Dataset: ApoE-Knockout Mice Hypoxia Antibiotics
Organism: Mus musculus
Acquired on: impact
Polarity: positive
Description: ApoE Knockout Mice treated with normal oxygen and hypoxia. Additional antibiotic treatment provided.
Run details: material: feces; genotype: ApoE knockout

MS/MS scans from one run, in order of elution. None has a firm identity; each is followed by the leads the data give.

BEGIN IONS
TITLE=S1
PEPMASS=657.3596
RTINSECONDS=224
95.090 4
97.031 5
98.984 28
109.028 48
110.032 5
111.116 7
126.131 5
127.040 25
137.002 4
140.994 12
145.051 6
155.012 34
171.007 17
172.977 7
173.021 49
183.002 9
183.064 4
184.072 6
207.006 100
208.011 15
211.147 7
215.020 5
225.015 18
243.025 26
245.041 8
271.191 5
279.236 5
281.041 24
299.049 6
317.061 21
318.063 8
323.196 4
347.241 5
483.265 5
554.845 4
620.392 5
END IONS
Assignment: Low-mass fragments fit 127.040 C6H7O3+, 111.116 C8H15+, 109.028 C6H5O2+.

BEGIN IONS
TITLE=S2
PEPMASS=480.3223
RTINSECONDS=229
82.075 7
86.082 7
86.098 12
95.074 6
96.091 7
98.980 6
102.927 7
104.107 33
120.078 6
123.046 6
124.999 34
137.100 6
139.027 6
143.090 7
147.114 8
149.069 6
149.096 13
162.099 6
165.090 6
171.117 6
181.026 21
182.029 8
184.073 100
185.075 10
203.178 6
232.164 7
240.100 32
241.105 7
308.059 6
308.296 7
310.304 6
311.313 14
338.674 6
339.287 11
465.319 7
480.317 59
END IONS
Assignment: Low-mass fragments fit 171.117 C13H15+, 104.107 C5H14NO+. Commonly read as 104.107 (choline), though other structures fit.

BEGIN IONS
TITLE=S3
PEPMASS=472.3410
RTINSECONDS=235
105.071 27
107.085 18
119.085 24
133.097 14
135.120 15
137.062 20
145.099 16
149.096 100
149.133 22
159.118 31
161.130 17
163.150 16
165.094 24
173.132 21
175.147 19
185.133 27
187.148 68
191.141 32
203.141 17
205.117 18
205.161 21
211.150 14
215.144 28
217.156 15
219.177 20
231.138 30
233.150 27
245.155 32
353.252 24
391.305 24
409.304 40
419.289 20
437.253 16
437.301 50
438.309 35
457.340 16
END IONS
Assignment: Ion formula probably C29H46NO4+.
